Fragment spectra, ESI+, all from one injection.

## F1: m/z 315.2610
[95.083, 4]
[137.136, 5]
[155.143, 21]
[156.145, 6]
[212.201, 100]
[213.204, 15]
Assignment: Tentatively 2-[3-(decanoylamino)propyl-dimethylazaniumyl]acetate, CCCCCCCCCC(=O)NCCC[N+](C)(C)CC(=O)[O-] (C17H34N2O3, [M+H]+). Confidence 0.53. Eluted at 320 s.
Peak assignments: 155.143 C10H19O+; 212.201 C13H26NO+
Possible structures for C17H34N2O3 [M+H]+ (probability): 2-[3-(decanoylamino)propyl-dimethylazaniumyl]acetate, CCCCCCCCCC(=O)NCCC[N+](C)(C)CC(=O)[O-] 53%; something else 47%

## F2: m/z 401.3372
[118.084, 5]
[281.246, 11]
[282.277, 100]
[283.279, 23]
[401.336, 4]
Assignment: [M+H]+ of C22H44N2O4; a weak lead is CCCCCCCCCCCCCCCC(=O)NCCN(CCO)CC(=O)O or something close to it. Class: Carboxylic acids and derivatives. Confidence 0.62. Eluted at 452 s.
Peak assignments: 281.246 C18H33O2+; 282.277 C18H36NO+; 401.336 C22H45N2O4+ (precursor)
Possible structures for C22H44N2O4 [M+H]+ (probability): CCCCCCCCCCCCCCCC(=O)NCCN(CCO)CC(=O)O 62%; something else 38%

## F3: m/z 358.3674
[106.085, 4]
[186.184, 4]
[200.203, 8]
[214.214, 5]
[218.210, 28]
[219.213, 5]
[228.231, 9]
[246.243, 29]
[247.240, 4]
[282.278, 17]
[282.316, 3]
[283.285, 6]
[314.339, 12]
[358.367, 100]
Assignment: Likely formula C22H48NO2 ([M]+, ion C22H48NO2+). Class: Organonitrogen compounds. Confidence 0.83. Eluted at 453 s.
Peak assignments: 106.085 C4H12NO2+; 186.184 C11H24NO+; 200.203 C12H26NO+; 218.210 C12H28NO2+; 228.231 C14H30NO+; 246.243 C14H32NO2+; 282.316 C19H40N+; 314.339 C20H44NO+; 358.367 C22H48NO2+ (precursor)

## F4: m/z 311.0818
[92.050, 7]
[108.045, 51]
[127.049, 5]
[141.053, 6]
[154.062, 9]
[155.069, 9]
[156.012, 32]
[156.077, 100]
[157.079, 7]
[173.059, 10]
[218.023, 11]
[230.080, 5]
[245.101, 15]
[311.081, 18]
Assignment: Likely Sulfadimethoxine, COc1cc(NS(=O)(=O)c2ccc(N)cc2)nc(OC)n1 (C12H14N4O4S, [M+H]+). Class: Benzene and substituted derivatives. Confidence 0.78. Eluted at 279 s.
Peak assignments: 92.050 C6H6N+ (*c1ccc(N)cc1); 108.045 C6H6NO+; 127.049 C5H7N2O2+; 154.062 C6H8N3O2+ (*Nc1cc(OC)nc(OC)n1); 155.069 C8H11O3+; 156.012 C6H6NO2S+ (*S(=O)(=O)c1ccc(N)cc1); 156.077 C6H10N3O2+ (*Nc1cc(OC)nc(OC)n1); 218.023 C6H8N3O4S+ (*S(=O)(=O)Nc1cc(OC)nc(OC)n1); 245.101 C12H13N4O2+; 311.081 C12H15N4O4S+ (precursor)
Possible structures for C12H14N4O4S [M+H]+ (probability): Sulfadimethoxine, COc1cc(NS(=O)(=O)c2ccc(N)cc2)nc(OC)n1 78%; sulphamoprine, COc1cc(OC)nc(NS(=O)(=O)c2ccc(N)cc2)n1 9%; Sulfadoxine, COc1ncnc(NS(=O)(=O)c2ccc(N)cc2)c1OC 5%; something else 8%

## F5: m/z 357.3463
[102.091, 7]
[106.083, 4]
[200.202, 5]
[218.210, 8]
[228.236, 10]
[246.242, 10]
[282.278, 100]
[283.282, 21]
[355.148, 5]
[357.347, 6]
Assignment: Ion formula probably C21H45N2O2+. Confidence 0.54. Eluted at 456 s.
Peak assignments: 102.091 C5H12NO+; 200.202 C12H26NO+; 218.210 C12H28NO2+; 246.242 C14H32NO2+; 282.278 C18H36NO+; 357.347 C21H45N2O2+ (precursor)

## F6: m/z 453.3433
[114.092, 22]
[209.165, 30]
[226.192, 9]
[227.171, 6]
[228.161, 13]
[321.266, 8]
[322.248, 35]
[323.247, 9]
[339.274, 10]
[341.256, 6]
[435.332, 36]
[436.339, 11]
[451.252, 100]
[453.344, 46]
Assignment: Ion formula probably C24H45N4O4+. Confidence 0.75. Eluted at 228 s.
Peak assignments: 114.092 C6H12NO+; 209.165 C12H21N2O+; 226.192 C12H24N3O+; 321.266 C18H33N4O+; 322.248 C18H32N3O2+; 339.274 C18H35N4O2+; 435.332 C24H43N4O3+; 453.344 C24H45N4O4+ (precursor)

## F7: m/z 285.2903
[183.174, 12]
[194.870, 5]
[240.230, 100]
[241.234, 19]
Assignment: [M+H]+ of C17H36N2O; probably N-[3-(Dimethylamino)propyl]dodecanamide, CCCCCCCCCCCC(=O)NCCCN(C)C or a near isomer. Confidence 0.90. Eluted at 370 s.
Peak assignments: 183.174 C12H23O+; 240.230 C15H30NO+
Possible structures for C17H36N2O [M+H]+ (probability): N-[3-(Dimethylamino)propyl]dodecanamide, CCCCCCCCCCCC(=O)NCCCN(C)C 90%; something else 10%

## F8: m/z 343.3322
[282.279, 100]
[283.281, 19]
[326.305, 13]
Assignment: Likely formula C20H42N2O2 ([M+H]+, ion C20H43N2O2+). Confidence 0.99. Eluted at 448 s.
Peak assignments: 282.279 C18H36NO+; 326.305 C20H40NO2+
Possible structures for C20H42N2O2 [M+H]+ (probability): N-[2-(2-hydroxyethylamino)ethyl]hexadecanamide, CCCCCCCCCCCCCCCC(=O)NCCNCCO 30%; CCCCCCCCCCCCCCCC(=O)N(CCN)CCO (in silico) 9%; something else 61%

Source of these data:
Species named by the depositors: Homo sapiens
Instrument: maXis
Health: no asthma
Material: child mattress dust
Title: Mattress Dust
Repository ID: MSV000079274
